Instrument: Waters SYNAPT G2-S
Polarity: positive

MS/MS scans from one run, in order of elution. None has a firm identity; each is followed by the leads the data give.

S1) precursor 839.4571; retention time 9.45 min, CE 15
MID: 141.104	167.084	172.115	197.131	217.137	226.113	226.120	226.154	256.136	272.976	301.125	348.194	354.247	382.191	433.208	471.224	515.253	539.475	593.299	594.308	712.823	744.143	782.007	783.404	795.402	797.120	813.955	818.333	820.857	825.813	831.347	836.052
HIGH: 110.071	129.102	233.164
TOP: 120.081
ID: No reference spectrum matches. Formula: undetermined. Small ions: 129.102 C6H13N2O+, 120.081 C8H10N+. Possible markers: 120.081 (phenylalanine immonium). The spectrum may be mixed.

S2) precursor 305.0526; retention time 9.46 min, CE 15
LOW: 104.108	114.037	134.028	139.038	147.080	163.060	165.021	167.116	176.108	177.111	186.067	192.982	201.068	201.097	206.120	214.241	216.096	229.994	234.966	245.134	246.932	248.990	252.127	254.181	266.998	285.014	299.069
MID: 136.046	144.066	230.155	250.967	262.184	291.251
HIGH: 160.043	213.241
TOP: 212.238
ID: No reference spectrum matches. Formula: undetermined. Small ions: 144.066 C6H10NO3+, 104.108 C5H14NO+.

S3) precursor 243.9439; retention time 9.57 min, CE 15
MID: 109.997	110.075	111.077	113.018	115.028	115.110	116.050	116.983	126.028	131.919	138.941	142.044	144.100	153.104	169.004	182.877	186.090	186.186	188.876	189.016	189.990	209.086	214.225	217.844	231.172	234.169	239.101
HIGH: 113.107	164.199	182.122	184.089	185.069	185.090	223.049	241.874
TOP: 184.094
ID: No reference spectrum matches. Formula: undetermined.

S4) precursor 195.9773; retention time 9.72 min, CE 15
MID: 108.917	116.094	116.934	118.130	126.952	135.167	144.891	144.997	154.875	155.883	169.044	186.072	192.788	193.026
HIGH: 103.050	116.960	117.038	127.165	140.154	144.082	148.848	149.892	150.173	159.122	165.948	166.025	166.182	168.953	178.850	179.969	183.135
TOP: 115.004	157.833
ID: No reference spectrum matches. Formula: undetermined.

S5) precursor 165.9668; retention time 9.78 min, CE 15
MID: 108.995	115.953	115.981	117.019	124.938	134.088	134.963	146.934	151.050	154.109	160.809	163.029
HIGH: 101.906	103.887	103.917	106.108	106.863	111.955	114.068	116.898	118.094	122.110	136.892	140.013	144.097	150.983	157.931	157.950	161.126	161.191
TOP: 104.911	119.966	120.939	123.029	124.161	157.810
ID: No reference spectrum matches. Formula: undetermined.

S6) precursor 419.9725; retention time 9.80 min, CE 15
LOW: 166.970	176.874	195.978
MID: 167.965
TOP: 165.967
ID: Reads as inorganic or metal-containing ion.

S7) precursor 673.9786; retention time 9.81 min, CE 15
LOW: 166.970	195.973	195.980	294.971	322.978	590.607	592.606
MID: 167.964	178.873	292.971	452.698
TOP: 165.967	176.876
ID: Reads as inorganic or metal-containing ion. The spectrum may be mixed.

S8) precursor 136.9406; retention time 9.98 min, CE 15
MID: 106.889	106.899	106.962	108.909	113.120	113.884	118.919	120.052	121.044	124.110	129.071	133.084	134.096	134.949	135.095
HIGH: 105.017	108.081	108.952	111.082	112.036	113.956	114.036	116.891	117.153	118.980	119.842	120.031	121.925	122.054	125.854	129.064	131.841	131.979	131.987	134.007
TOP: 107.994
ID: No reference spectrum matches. Formula: undetermined.

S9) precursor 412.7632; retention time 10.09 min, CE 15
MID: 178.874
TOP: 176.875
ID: Reads as inorganic or metal-containing ion. This scan alone may not settle the call.

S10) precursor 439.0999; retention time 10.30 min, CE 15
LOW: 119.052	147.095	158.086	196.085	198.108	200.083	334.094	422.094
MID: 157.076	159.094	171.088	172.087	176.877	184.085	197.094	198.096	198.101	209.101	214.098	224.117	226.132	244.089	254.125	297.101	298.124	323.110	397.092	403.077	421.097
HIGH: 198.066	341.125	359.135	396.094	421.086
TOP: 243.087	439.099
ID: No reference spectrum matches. Formula: undetermined. Mass differences fit C2H2O to 397.092, HPO3 to 359.135, H3PO4 to 341.125. Small ions: 172.087 C10H10N3+, 157.076 C10H9N2+.

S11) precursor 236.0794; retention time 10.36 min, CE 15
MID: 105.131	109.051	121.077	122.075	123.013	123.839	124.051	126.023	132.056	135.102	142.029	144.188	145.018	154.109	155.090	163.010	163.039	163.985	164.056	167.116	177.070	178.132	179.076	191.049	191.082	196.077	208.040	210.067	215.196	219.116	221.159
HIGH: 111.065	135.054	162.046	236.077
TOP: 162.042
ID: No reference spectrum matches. Formula: undetermined. Small ions: 154.109 C6H12N5+, 132.056 C7H6N3+, 124.051 C5H6N3O+.

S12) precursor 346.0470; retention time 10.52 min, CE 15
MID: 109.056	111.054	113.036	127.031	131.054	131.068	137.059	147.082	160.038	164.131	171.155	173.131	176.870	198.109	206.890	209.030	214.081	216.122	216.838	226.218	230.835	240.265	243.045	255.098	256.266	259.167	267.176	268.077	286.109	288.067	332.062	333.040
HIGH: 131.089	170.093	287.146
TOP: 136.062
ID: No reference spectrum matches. Formula: undetermined. Small ions: 136.062 C5H6N5+. Possible markers: 136.062 (protonated adenine).

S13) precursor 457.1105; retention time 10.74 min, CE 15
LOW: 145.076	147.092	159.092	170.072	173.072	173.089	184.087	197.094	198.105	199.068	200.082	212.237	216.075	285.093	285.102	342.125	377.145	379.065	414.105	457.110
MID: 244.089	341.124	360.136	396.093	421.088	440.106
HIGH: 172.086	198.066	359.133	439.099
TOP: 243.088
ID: Ion C17H22N4O9P+, likely [M+H]+ of C17H21N4O9P; structure open.

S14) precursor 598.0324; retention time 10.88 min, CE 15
LOW: 216.907	250.970	251.097	330.938	348.950	462.979	465.993 [C10H15KN5O10P2+]
MID: 136.062	312.928	386.025	598.032 [C15H23KN5O14P2+ (precursor)]
TOP: 250.093
ID: Tentative composition C15H23KN5O14P2+.
Candidates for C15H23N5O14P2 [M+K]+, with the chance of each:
- Adenosine 5'-diphosphoribose, Nc1ncnc2c1ncn2C1OC(COP(=O)(O)OP(=O)(O)OCC2OC(O)C(O)C2O)C(O)C1O: 0.10
- something else: 0.90

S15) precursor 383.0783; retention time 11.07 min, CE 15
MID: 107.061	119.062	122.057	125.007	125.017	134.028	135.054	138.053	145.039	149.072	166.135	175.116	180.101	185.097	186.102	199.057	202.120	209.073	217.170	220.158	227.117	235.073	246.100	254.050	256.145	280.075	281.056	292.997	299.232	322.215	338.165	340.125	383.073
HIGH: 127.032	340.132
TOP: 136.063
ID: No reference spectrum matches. Formula: undetermined. Small ions: 107.061 C6H7N2+.

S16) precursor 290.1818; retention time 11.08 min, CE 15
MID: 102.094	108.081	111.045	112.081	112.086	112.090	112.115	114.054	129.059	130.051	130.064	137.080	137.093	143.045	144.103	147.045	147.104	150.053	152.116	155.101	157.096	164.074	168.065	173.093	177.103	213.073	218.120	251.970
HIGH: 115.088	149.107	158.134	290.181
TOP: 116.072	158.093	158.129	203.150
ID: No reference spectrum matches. Formula: undetermined. Small ions: 173.093 C7H13N2O3+, 158.129 C7H16N3O+, 158.093 C6H12N3O2+, 143.045 C5H7N2O3+.
